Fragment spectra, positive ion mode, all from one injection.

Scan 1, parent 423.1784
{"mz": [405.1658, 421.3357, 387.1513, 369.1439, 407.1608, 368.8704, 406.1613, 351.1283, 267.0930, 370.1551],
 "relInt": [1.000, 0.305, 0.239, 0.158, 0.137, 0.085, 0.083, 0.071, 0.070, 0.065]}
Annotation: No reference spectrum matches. No confident formula. Losses from the precursor: H2O to 405.1658, 3 H2O to 369.1439. RT 348 s.

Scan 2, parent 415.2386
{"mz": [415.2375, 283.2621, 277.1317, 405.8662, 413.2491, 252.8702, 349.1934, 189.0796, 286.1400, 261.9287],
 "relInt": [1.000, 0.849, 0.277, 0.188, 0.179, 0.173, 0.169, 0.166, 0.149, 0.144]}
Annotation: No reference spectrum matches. No confident formula. RT 385 s.

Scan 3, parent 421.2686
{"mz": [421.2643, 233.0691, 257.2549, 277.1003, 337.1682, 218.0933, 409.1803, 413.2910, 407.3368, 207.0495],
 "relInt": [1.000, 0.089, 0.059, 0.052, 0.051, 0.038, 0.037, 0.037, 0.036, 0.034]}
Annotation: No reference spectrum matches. No confident formula. RT 392 s.

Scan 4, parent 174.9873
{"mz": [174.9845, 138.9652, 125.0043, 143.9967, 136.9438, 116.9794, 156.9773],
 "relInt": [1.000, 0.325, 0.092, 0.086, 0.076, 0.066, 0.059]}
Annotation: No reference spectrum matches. No confident formula. Losses from the precursor: H2O to 156.9773, 2 H2O to 138.9652. RT 253 s.

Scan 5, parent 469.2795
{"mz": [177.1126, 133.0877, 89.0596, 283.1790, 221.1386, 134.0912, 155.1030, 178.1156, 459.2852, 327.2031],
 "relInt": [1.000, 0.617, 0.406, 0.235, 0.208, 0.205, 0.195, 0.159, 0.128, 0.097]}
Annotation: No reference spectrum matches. No confident formula. Fragments with one fitting formula: 89.0596 C4H9O2+. RT 225 s.

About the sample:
Organism: Homo sapiens
Instrument: maXis
Preparation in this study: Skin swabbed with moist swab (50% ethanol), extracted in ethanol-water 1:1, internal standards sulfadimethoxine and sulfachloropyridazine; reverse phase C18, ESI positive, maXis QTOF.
Clinical group: healthy
Method: C18 reverse phase, ESI positive, maXis
Extract: ethanol-water 1:1
Material: facial skin swab
Dataset: Shiseido skin samples
Keywords: skin, beauty products
